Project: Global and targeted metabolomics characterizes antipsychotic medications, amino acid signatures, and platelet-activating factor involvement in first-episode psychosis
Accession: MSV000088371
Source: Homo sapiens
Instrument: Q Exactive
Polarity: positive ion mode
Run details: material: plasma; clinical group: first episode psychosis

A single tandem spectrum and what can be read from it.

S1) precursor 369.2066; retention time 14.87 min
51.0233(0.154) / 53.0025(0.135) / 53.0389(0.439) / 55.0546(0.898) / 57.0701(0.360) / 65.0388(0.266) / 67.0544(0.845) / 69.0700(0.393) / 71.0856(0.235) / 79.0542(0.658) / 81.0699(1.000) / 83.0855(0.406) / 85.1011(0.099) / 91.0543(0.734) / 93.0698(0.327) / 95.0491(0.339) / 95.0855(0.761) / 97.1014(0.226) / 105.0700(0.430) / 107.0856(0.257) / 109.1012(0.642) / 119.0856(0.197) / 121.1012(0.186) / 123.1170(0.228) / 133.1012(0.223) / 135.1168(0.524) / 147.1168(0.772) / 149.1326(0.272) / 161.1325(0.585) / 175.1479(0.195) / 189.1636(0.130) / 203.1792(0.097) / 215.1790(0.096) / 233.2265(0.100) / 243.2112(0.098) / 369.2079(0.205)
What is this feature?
Tentatively 3-(3-dodecoxy-3-oxopropyl)sulfanylpropanoic acid, CCCCCCCCCCCCOC(=O)CCSCCC(=O)O or a related isomer (C18H34O4S, [M+Na]+). This ion alone may not settle the call. Estimated probability 0.55.
Peak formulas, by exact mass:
51.0233 C4H3+
53.0025 C3HO+
53.0389 C4H5+
55.0546 C4H7+
57.0701 C4H9+
65.0388 C5H5+
67.0544 C5H7+
69.0700 C5H9+
71.0856 C5H11+
79.0542 C6H7+
81.0699 C6H9+
83.0855 C6H11+
85.1011 C6H13+
91.0543 C7H7+
93.0698 C7H9+
95.0491 C6H7O+
95.0855 C7H11+
97.1014 C7H13+
105.0700 C8H9+
107.0856 C8H11+
109.1012 C8H13+
119.0856 C9H11+
121.1012 C9H13+
123.1170 C9H15+
133.1012 C10H13+
135.1168 C10H15+
147.1168 C11H15+
149.1326 C11H17+
161.1325 C12H17+
175.1479 C13H19+
189.1636 C14H21+
203.1792 C15H23+
215.1790 C16H23+
233.2265 C17H29+
369.2079 C18H34NaO4S+ precursor
